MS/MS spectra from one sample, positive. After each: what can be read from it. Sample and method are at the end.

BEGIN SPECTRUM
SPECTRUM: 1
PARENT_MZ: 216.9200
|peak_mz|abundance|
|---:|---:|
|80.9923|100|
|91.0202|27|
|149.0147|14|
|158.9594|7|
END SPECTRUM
Reads as inorganic or metal-containing ion. A better scan would help confirm this. Retention 1.7 min.

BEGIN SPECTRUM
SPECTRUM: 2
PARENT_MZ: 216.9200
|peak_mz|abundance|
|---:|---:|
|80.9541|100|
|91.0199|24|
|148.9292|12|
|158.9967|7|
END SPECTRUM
Reads as inorganic or metal-containing ion. Retention 1.8 min.

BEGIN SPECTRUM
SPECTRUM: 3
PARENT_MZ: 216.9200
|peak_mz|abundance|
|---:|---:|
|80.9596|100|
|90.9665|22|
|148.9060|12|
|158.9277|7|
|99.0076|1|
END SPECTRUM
Reads as inorganic or metal-containing ion. A better scan would help confirm this. Retention 1.8 min.

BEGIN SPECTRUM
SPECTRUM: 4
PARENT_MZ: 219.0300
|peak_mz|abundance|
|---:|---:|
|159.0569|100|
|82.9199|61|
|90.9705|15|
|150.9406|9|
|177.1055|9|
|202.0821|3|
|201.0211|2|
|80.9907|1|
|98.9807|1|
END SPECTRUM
Reads as inorganic or metal-containing ion. A better scan would help confirm this. Retention 1.8 min.

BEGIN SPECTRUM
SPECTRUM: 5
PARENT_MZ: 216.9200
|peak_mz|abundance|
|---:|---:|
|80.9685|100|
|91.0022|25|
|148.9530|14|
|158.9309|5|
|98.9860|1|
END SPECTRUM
Reads as inorganic or metal-containing ion. Retention 1.8 min.

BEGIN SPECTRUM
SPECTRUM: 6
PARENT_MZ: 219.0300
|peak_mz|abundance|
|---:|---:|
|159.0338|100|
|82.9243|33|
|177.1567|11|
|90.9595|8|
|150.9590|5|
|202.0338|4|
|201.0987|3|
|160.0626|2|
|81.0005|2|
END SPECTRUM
Reads as inorganic or metal-containing ion. A better scan would help confirm this. Retention 1.8 min.

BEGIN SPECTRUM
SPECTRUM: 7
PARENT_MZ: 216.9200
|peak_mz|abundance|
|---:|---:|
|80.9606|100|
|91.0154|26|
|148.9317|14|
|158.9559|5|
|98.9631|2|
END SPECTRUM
Reads as inorganic or metal-containing ion. Retention 1.8 min.

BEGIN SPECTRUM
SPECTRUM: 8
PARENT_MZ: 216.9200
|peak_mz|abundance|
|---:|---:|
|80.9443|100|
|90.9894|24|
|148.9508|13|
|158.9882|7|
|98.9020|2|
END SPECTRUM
Reads as inorganic or metal-containing ion. Retention 1.8 min.

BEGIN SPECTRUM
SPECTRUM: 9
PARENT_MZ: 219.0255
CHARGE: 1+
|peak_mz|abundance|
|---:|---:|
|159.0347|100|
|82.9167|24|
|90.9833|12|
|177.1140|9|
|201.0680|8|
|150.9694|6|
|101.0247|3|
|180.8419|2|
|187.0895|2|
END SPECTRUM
Reads as inorganic or metal-containing ion. A better scan would help confirm this. Retention 1.9 min.

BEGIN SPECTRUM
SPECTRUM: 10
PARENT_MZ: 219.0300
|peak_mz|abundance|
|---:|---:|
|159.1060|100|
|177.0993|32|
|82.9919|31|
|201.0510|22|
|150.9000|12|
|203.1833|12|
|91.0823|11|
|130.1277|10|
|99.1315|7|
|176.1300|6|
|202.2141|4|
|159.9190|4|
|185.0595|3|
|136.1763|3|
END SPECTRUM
Reads as inorganic or metal-containing ion. A better scan would help confirm this. Retention 1.9 min.

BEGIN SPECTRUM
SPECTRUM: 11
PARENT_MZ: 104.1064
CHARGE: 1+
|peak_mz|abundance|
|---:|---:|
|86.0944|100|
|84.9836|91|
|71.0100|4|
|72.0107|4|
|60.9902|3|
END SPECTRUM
Composition C5H14NO+; not identified further. A better scan would help confirm this. Retention 1.9 min.

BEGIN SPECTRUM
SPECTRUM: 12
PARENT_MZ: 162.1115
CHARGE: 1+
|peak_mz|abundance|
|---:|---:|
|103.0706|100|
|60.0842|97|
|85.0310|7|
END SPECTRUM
Tentative composition C7H16NO3+. A better scan would help confirm this. Much of the strong signal is not assigned to this ion. Retention 1.9 min.

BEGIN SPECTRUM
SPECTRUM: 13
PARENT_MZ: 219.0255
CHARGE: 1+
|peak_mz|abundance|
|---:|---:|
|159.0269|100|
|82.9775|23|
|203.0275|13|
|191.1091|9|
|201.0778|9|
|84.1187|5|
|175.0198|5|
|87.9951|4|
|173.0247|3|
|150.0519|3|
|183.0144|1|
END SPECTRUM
Reads as inorganic or metal-containing ion. A better scan would help confirm this. Retention 1.9 min.

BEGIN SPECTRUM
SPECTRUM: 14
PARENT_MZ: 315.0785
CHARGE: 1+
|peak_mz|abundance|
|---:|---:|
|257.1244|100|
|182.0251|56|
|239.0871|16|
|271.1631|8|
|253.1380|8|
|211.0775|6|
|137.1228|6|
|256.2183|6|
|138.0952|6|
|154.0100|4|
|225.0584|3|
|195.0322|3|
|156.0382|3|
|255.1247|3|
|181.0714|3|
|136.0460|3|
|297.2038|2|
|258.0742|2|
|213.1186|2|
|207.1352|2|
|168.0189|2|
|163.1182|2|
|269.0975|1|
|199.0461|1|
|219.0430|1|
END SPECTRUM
Tentative composition C10H16N2NaO8+. A better scan would help confirm this. Much of the strong signal is not assigned to this ion. Retention 1.9 min.

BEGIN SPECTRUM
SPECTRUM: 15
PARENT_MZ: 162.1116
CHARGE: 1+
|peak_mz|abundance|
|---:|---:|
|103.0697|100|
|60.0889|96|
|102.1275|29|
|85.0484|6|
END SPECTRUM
Tentative composition C7H16NO3+. A better scan would help confirm this. Much of the strong signal is not assigned to this ion. Retention 1.9 min.

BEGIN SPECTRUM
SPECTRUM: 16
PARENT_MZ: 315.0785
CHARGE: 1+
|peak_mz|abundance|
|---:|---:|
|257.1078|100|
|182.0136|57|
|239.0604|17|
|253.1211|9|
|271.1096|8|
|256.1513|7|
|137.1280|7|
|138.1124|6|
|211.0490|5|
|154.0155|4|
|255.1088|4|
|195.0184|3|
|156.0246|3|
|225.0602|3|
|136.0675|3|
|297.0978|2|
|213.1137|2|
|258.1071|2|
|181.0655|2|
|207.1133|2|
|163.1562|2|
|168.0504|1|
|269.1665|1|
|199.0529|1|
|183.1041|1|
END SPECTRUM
Tentative composition C10H16N2NaO8+. A better scan would help confirm this. Much of the strong signal is not assigned to this ion. Retention 1.9 min.

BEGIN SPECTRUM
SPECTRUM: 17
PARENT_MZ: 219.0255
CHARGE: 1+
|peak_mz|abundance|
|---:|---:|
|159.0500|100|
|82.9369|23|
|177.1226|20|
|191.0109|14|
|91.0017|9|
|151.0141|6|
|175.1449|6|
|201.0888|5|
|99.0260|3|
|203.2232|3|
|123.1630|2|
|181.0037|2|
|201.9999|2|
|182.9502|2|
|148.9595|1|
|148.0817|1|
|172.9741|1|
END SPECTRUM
Reads as inorganic or metal-containing ion. A better scan would help confirm this. Retention 1.9 min.

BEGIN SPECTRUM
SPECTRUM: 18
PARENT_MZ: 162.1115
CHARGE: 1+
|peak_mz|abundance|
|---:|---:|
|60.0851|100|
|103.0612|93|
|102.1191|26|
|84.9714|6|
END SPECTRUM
Tentative composition C7H16NO3+. A better scan would help confirm this. Much of the strong signal is not assigned to this ion. Retention 1.9 min.

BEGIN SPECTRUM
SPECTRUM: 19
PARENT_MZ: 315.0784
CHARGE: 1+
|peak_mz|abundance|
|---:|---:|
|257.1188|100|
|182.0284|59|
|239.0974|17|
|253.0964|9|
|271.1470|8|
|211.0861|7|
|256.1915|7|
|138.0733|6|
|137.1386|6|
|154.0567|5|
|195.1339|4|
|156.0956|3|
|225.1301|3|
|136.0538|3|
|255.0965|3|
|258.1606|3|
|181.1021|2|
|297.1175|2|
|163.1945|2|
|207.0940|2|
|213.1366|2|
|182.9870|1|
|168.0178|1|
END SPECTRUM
Tentative composition C10H16N2NaO8+. A better scan would help confirm this. Much of the strong signal is not assigned to this ion. Retention 1.9 min.

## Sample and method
Source: Homo sapiens
MS platform: LTQ Orbitrap Velos (Thermo Scientific)
Study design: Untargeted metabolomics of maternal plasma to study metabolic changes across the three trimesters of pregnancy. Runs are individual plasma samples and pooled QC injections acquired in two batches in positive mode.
Material: maternal plasma
Project: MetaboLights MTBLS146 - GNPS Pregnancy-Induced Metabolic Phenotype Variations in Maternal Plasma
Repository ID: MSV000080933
